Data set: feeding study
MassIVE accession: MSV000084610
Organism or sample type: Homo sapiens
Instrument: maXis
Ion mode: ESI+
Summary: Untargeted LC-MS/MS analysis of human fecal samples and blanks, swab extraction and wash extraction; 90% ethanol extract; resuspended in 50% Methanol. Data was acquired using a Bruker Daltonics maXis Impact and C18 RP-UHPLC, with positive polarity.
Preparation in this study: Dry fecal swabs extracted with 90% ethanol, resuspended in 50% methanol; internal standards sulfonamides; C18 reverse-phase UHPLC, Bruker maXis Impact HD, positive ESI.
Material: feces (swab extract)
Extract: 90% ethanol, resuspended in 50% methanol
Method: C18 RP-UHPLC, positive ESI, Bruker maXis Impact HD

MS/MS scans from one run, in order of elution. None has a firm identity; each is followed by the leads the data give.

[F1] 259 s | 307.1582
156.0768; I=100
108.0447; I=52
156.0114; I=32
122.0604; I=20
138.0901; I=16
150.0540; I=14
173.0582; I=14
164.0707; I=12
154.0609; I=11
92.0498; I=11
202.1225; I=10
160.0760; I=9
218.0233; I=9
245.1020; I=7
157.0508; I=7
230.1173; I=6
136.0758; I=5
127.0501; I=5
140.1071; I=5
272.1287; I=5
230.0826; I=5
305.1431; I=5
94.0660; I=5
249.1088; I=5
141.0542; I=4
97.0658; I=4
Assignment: Fragments with one fitting formula: 122.0604 C7H8NO+, 108.0447 C6H6NO+, 92.0498 C6H6N+.

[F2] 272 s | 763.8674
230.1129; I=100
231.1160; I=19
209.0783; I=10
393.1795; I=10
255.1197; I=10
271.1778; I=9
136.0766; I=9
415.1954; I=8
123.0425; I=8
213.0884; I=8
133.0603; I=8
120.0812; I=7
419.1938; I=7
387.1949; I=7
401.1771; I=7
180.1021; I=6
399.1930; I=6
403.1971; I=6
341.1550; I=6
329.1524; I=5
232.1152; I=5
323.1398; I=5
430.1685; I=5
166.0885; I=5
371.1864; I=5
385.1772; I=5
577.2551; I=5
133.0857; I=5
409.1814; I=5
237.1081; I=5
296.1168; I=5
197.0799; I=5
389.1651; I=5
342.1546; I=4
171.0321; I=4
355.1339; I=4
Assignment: Fragments with one fitting formula: 136.0766 C8H10NO+, 120.0812 C8H10N+.

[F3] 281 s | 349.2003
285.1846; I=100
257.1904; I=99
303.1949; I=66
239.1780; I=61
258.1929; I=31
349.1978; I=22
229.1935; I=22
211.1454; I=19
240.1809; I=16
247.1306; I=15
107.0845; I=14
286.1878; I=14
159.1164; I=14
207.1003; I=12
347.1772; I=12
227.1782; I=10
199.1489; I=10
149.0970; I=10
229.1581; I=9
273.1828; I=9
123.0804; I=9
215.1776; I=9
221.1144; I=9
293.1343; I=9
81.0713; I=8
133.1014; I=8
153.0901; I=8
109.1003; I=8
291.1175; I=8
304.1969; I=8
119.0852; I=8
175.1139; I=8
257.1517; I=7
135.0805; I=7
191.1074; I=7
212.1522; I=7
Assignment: Mass differences fit CH2O2 to 303.1949, CH2O2 + H2O to 285.1846. Fragments with one fitting formula: 159.1164 C12H15+, 149.0970 C10H13O+, 133.1014 C10H13+, 119.0852 C9H11+. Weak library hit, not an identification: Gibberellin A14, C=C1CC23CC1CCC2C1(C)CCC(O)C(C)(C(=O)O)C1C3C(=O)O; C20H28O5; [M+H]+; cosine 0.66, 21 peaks.

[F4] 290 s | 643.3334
500.2372; I=100 (C26H34N3O7+)
347.1609; I=57 (C18H23N2O5+)
365.1693; I=42 (C18H25N2O6+)
501.2393; I=41
482.2307; I=40
303.1701; I=39 (C17H23N2O3+)
518.2510; I=38 (C26H36N3O8+)
357.1458; I=32 (C19H21N2O5+)
329.1565; I=24 (C11H25N2O9+)
325.1658; I=24
643.3395; I=23 (precursor)
502.2515; I=21
472.2422; I=18
211.0943; I=17 (C9H13N3O3+•)
375.1526; I=17 (C14H23N4O8+)
395.1932; I=17 (C18H27N4O6+)
348.1599; I=16 (C22H22NO3+)
123.0409; I=16
341.1508; I=15 (C19H21N2O4+)
209.0792; I=15
193.0782; I=14
516.2305; I=14
295.1532; I=13
366.1695; I=13 (C22H24NO4+)
425.2155; I=13
397.1832; I=12 (C18H27N3O7+•)
271.1156; I=12 (C11H17N3O5+•)
197.0765; I=12
126.0914; I=12 (C7H12NO+)
376.1508; I=12 (C18H22N3O6+)
641.3450; I=11
519.2475; I=11
309.1277; I=11 (C23H17O+)
485.2339; I=11 (C31H33O5+)
181.0833; I=11
369.1486; I=11
Assignment: Ion C33H47N4O9+, likely [M+H]+ of C33H46N4O9; structure open. A better scan would help confirm this. Confidence 0.76.

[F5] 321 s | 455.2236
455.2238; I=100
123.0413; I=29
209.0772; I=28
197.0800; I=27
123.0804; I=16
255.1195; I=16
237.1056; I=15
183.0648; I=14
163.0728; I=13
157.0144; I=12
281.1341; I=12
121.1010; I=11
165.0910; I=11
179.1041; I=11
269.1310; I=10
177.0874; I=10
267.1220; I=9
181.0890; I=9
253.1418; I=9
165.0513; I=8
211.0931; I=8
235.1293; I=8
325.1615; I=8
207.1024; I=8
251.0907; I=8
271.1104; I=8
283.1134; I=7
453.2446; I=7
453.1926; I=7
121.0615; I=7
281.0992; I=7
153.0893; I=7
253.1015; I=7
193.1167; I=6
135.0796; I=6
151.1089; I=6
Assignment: Fragments with one fitting formula: 121.1010 C9H13+.

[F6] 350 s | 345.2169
285.1952; I=100 (C18H25N2O+)
284.2018; I=45 (C19H26NO+)
345.2161; I=39 (precursor)
146.0595; I=30 (C9H8NO+)
147.0556; I=30 (C8H7N2O+)
206.0683; I=21 (C10H10N2O3+•)
219.0775; I=20 (C11H11N2O3+)
187.0859; I=19 (C11H11N2O+)
123.0799; I=16
161.0710; I=15 (C9H9N2O+)
216.0655; I=15 (C12H10NO3+)
286.1984; I=14
184.0738; I=13
162.0576; I=10
185.0703; I=10 (C11H9N2O+)
197.0803; I=10
205.0600; I=9 (C10H9N2O3+)
109.0648; I=9 (C7H9O+)
95.0859; I=9 (C7H11+)
160.0615; I=9
123.0409; I=8
159.0658; I=8
199.0877; I=8 (C12H11N2O+)
137.0605; I=7
157.0178; I=7
139.0036; I=7
170.0604; I=7 (C11H8NO+)
109.1032; I=6
207.0732; I=6
153.0906; I=6 (C9H13O2+)
153.0189; I=6
183.0646; I=6
215.0763; I=6
328.1874; I=5
118.0657; I=5 (C8H8N+)
220.0743; I=5
Assignment: Ion C20H29N2O3+, likely [M+H]+ of C20H28N2O3; structure open. Confidence 0.81.

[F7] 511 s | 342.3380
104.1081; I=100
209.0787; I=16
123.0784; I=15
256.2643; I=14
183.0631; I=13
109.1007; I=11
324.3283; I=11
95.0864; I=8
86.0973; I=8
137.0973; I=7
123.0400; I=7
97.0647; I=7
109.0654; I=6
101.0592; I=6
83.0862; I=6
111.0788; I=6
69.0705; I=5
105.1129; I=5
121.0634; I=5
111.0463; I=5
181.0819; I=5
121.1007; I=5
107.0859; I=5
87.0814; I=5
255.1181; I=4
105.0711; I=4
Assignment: Tentative composition C21H44NO2+.
